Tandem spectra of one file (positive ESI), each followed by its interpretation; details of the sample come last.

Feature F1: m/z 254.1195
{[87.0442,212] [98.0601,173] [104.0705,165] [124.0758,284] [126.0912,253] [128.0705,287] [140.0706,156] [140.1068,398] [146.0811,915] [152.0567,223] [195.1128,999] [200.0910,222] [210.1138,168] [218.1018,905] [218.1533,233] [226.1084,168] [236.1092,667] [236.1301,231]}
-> Losses from the precursor: H2O to 236.1092. Low-mass fragments fit 140.1068 C8H14NO+, 140.0706 C7H10NO2+, 128.0705 C6H10NO2+, 126.0912 C7H12NO+, 124.0758 C7H10NO+, 104.0705 C4H10NO2+, 98.0601 C5H8NO+, 87.0442 C4H7O2+. Elutes at 27 s.

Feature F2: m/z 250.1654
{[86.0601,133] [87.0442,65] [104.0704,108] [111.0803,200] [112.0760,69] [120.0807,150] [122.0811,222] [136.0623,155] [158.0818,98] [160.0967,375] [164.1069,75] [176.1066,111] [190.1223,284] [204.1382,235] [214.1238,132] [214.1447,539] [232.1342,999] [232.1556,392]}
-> Ion formula C11H24NO5+; adduct and structure open. This ion alone may not settle the call. Elutes at 33 s.

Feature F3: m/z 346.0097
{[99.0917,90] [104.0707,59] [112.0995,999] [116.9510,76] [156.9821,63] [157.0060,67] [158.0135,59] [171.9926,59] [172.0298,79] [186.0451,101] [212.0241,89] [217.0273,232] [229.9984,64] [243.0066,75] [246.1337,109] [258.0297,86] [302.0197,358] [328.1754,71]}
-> Losses from the precursor: CO2 to 302.0197. Low-mass fragments fit 104.0707 C4H10NO2+, 99.0917 C5H11N2+. Elutes at 35 s.

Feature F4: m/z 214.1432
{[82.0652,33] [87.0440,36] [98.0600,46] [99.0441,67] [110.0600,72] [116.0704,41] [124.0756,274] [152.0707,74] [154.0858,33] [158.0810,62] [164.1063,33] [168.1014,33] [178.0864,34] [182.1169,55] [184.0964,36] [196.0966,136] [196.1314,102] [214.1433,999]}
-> Ion formula probably C11H20NO3+. Elutes at 37 s.
Annotated peaks: 82.0652 = C5H8N+ (C6H12O3 lost); 87.0440 = C4H7O2+ (C7H13NO lost); 98.0600 = C5H8NO+ (C6H12O2 lost); 99.0441 = C5H7O2+ (C6H13NO lost); 110.0600 = C6H8NO+ (C5H12O2 lost); 116.0704 = C5H10NO2+ (C6H10O lost); 124.0756 = C7H10NO+ (C4H10O2 lost); 152.0707 = C8H10NO2+ (C3H10O lost); 154.0858 = C8H12NO2+ (C3H8O lost); 158.0810 = C7H12NO3+ (C4H8 lost); 164.1063 = C10H14NO+ (CH6O2 lost); 168.1014 = C9H14NO2+ (C2H6O lost); 182.1169 = C10H16NO2+ (CH4O lost); 184.0964 = C9H14NO3+ (C2H6 lost); 214.1433 = C11H20NO3+ (precursor)

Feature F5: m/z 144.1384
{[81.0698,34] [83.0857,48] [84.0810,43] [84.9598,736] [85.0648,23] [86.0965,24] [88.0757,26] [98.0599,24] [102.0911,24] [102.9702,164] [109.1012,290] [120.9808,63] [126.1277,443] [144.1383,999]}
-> C8H18NO+; most likely C8H17NO as [M+H]+. No structure assigned. Elutes at 82 s.

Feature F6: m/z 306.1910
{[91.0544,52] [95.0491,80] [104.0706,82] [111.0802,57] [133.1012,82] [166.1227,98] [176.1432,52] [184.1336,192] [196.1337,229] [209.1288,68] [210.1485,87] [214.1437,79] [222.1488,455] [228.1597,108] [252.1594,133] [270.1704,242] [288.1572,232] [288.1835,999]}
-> C14H28NO6+; most likely C14H27NO6 as [M+H]+. No structure assigned. Elutes at 133 s.
Annotated peaks: 91.0544 = C7H7+; 95.0491 = C6H7O+; 104.0706 = C4H10NO2+; 111.0802 = C7H11O+ (C7H17NO5 lost); 166.1227 = C10H16NO+ (C4H12O5 lost); 176.1432 = C12H18N+ (C2H10O6 lost); 184.1336 = C10H18NO2+ (C4H10O4 lost); 196.1337 = C11H18NO2+ (C3H10O4 lost); 210.1485 = C12H20NO2+ (C2H8O4 lost); 214.1437 = C11H20NO3+ (C3H8O3 lost); 222.1488 = C13H20NO2+ (CH8O4 lost); 228.1597 = C12H22NO3+ (C2H6O3 lost); 252.1594 = C14H22NO3+ (3 H2O lost); 270.1704 = C14H24NO4+ (2 H2O lost)

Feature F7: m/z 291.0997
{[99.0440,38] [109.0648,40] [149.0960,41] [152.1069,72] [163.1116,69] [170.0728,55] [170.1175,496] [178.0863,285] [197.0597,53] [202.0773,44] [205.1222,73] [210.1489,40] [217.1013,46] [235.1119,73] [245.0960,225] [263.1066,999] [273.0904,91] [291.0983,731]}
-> Low-mass fragments fit 170.1175 C9H16NO2+, 163.1116 C11H15O+, 152.1069 C9H14NO+. Elutes at 187 s.

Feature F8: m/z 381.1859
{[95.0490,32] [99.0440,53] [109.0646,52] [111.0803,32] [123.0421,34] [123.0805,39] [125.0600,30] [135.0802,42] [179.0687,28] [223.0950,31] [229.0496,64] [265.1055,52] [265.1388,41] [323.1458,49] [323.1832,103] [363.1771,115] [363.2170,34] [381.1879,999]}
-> Low-mass fragments fit 125.0600 C7H9O2+, 111.0803 C7H11O+, 109.0646 C7H9O+, 99.0440 C5H7O2+, 95.0490 C6H7O+. Elutes at 192 s.

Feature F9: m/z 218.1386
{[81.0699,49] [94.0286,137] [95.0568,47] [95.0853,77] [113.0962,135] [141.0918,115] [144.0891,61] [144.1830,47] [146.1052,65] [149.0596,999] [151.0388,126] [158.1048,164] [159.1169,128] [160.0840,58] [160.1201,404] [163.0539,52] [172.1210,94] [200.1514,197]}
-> Ion formula C10H20NO4+; adduct and structure open. This scan alone may not settle the call. Much of the strong signal is not assigned to this ion. Elutes at 203 s.

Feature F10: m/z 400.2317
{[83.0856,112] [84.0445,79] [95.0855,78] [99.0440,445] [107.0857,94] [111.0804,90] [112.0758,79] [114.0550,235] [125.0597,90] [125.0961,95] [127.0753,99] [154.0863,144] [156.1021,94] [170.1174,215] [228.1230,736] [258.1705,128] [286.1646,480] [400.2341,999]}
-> Ion formula probably C20H34NO7+. Elutes at 223 s.
Annotated peaks: 83.0856 = C6H11+; 84.0445 = C4H6NO+; 95.0855 = C7H11+; 99.0440 = C5H7O2+; 107.0857 = C8H11+; 111.0804 = C7H11O+; 112.0758 = C6H10NO+; 114.0550 = C5H8NO2+; 125.0597 = C7H9O2+; 127.0753 = C7H11O2+; 154.0863 = C8H12NO2+; 156.1021 = C8H14NO2+; 170.1174 = C9H16NO2+; 228.1230 = C11H18NO4+ (C9H16O3 lost); 258.1705 = C13H24NO4+ (C7H10O3 lost); 286.1646 = C14H24NO5+ (C6H10O2 lost); 400.2341 = C20H34NO7+ (precursor)

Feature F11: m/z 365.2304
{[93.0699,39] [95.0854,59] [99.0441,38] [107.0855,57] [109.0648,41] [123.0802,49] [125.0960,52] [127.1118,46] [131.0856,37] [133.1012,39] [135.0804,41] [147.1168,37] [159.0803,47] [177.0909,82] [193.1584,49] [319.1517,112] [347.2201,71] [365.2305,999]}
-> Ion formula probably C21H33O5+. Elutes at 264 s.
Annotated peaks: 93.0699 = C7H9+; 95.0854 = C7H11+; 99.0441 = C5H7O2+; 107.0855 = C8H11+; 109.0648 = C7H9O+; 127.1118 = C8H15O+; 131.0856 = C10H11+; 147.1168 = C11H15+; 159.0803 = C11H11O+; 177.0909 = C11H13O2+ (C10H20O3 lost); 193.1584 = C13H21O+ (C8H12O4 lost); 365.2305 = C21H33O5+ (precursor)

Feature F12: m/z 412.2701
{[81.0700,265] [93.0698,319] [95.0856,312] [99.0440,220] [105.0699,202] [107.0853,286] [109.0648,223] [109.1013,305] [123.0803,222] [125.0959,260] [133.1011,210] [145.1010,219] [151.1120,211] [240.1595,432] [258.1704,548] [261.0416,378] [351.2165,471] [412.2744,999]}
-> Ranked ion formulas (unconfirmed): C22H38NO6+ (94% of fragment height). Under C22H38NO6+: peaks explained: 351.2165 C20H31O5+, 258.1704 C13H24NO4+, 240.1595 C13H22NO3+, 151.1120 C10H15O+, 145.1010 C11H13+, 109.1013 C8H13+, 109.0648 C7H9O+, 107.0853 C8H11+, 105.0699 C8H9+, 99.0440 C5H7O2+, 95.0856 C7H11+, 93.0698 C7H9+, 81.0700 C6H9+. Elutes at 298 s.

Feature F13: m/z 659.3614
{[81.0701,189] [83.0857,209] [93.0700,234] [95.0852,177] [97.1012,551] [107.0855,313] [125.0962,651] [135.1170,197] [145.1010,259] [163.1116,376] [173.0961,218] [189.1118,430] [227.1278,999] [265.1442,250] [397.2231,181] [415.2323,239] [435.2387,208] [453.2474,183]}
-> Ranked ion formulas (unconfirmed): C33H55O13+ (100% of fragment height); C37H55O8S+ (100% of fragment height). Low-mass fragments fit 163.1116 C11H15O+, 145.1010 C11H13+, 135.1170 C10H15+, 107.0855 C8H11+, 97.1012 C7H13+, 95.0852 C7H11+, 93.0700 C7H9+, 83.0857 C6H11+, 81.0701 C6H9+. Elutes at 304 s.

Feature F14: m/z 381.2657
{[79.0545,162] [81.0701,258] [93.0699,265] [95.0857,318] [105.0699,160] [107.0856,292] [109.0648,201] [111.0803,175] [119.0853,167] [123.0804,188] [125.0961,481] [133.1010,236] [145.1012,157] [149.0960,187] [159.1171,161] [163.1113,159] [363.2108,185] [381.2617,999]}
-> Ion formula probably C22H37O5+. Elutes at 309 s.
Annotated peaks: 79.0545 = C6H7+; 81.0701 = C6H9+; 93.0699 = C7H9+; 95.0857 = C7H11+; 105.0699 = C8H9+; 107.0856 = C8H11+; 109.0648 = C7H9O+; 111.0803 = C7H11O+; 119.0853 = C9H11+; 145.1012 = C11H13+; 149.0960 = C10H13O+; 159.1171 = C12H15+; 163.1113 = C11H15O+; 381.2617 = C22H37O5+ (precursor)

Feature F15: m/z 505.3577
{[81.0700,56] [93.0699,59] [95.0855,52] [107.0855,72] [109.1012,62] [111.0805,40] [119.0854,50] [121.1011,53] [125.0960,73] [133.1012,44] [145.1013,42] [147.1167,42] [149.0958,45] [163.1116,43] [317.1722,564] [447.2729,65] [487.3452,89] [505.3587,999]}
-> Low-mass fragments fit 163.1116 C11H15O+, 149.0958 C10H13O+, 147.1167 C11H15+, 145.1013 C11H13+, 119.0854 C9H11+, 111.0805 C7H11O+, 109.1012 C8H13+, 107.0855 C8H11+, 95.0855 C7H11+, 93.0699 C7H9+, 81.0700 C6H9+. Elutes at 310 s.

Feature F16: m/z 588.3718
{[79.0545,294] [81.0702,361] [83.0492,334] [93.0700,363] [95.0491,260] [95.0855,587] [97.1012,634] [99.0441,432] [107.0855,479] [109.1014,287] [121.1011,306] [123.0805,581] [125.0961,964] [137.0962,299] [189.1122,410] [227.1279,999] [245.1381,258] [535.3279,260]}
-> C30H54NO10+; most likely C30H50O10 as [M+NH4]+. No structure assigned. Elutes at 312 s.
Annotated peaks: 79.0545 = C6H7+; 81.0702 = C6H9+; 83.0492 = C5H7O+; 93.0700 = C7H9+; 95.0491 = C6H7O+; 95.0855 = C7H11+; 97.1012 = C7H13+; 99.0441 = C5H7O2+; 107.0855 = C8H11+; 109.1014 = C8H13+; 137.0962 = C9H13O+; 189.1122 = C9H17O4+; 227.1279 = C12H19O4+; 245.1381 = C12H21O5+; 535.3279 = C30H47O8+ (2 H2O + NH3 lost)

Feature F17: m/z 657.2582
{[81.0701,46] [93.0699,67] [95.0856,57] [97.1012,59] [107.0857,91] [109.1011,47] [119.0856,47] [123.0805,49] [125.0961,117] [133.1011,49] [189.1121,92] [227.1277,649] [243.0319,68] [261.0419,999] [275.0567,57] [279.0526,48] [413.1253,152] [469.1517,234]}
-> Low-mass fragments fit 107.0857 C8H11+, 97.1012 C7H13+, 95.0856 C7H11+, 93.0699 C7H9+. Elutes at 314 s.

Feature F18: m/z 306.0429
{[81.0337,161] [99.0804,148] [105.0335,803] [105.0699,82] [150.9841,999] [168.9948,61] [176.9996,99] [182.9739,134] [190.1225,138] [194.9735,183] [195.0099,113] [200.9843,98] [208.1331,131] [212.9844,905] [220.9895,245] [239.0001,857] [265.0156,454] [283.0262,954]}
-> Likely iron adduct ion: FeC13H16NO4+. Elutes at 327 s.

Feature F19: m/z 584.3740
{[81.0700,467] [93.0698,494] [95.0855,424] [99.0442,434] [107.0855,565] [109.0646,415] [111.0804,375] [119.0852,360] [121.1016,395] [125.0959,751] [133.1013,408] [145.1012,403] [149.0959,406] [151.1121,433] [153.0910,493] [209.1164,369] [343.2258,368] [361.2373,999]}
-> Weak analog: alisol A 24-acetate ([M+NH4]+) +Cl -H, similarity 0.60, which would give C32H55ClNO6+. Ranked ion formulas (unconfirmed): C38H50NO4+ (100% of fragment height). Under C38H50NO4+: assigned ions: 361.2373 C22H33O4+, 343.2258 C22H31O3+, 209.1164 C12H17O3+, 153.0910 C9H13O2+, 151.1121 C10H15O+, 149.0959 C10H13O+, 145.1012 C11H13+, 119.0852 C9H11+, 111.0804 C7H11O+, 109.0646 C7H9O+, 107.0855 C8H11+, 99.0442 C5H7O2+, 95.0855 C7H11+, 93.0698 C7H9+, 81.0700 C6H9+. Elutes at 343 s.

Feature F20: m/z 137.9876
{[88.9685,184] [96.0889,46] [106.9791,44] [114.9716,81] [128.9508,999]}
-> Likely inorganic or metal-containing ion. Elutes at 351 s.

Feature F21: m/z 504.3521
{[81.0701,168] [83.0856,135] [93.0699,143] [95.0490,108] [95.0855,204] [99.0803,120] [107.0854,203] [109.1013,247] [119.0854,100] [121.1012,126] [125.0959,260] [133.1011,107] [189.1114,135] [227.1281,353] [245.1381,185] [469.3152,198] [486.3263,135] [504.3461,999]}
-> Ranked ion formulas (unconfirmed): C26H50NO8+ (95% of fragment height). Losses from the precursor: H2O + NH3 to 469.3152. Low-mass fragments fit 119.0854 C9H11+, 109.1013 C8H13+, 107.0854 C8H11+, 99.0803 C6H11O+, 95.0855 C7H11+, 95.0490 C6H7O+, 93.0699 C7H9+, 83.0856 C6H11+, 81.0701 C6H9+. Elutes at 353 s.

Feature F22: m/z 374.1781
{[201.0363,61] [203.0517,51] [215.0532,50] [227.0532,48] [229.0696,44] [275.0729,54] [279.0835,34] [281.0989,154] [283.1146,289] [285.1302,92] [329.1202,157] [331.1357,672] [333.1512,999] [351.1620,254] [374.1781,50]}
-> Likely iron adduct ion: FeC17H35N2OCl+. Elutes at 354 s.

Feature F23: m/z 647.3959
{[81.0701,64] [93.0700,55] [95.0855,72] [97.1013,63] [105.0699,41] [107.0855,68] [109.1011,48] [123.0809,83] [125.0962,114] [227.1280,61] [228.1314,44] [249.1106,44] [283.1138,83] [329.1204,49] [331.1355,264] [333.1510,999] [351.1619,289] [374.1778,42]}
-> Low-mass fragments fit 107.0855 C8H11+, 97.1013 C7H13+, 95.0855 C7H11+, 93.0700 C7H9+, 81.0701 C6H9+. Elutes at 355 s.

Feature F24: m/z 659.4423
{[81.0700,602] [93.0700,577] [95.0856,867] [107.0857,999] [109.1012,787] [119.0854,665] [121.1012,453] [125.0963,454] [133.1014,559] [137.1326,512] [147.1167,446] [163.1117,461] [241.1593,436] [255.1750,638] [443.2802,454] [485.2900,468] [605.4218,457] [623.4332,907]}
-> Low-mass fragments fit 163.1117 C11H15O+, 147.1167 C11H15+, 137.1326 C10H17+, 119.0854 C9H11+, 109.1012 C8H13+, 107.0857 C8H11+, 95.0856 C7H11+, 93.0700 C7H9+, 81.0700 C6H9+. Elutes at 355 s.

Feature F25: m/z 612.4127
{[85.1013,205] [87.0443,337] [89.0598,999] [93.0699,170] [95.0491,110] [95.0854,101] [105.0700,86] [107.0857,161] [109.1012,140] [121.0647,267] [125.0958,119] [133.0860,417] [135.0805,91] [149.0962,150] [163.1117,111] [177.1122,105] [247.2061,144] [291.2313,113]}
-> Ranked ion formulas (unconfirmed): C33H58NO9+ (100% of fragment height). Low-mass fragments fit 163.1117 C11H15O+, 149.0962 C10H13O+, 121.0647 C8H9O+, 109.1012 C8H13+, 107.0857 C8H11+, 105.0700 C8H9+, 95.0854 C7H11+, 95.0491 C6H7O+, 93.0699 C7H9+, 89.0598 C4H9O2+, 87.0443 C4H7O2+, 85.1013 C6H13+. Possible markers: 89.0598 (polyethylene glycol unit). Elutes at 369 s.

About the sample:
Species named by the depositors: Homo sapiens
MS platform: Q Exactive
Setting: house
Extract: ethanol
Material: surface swab
Study: Homechem LCMS data
Tags: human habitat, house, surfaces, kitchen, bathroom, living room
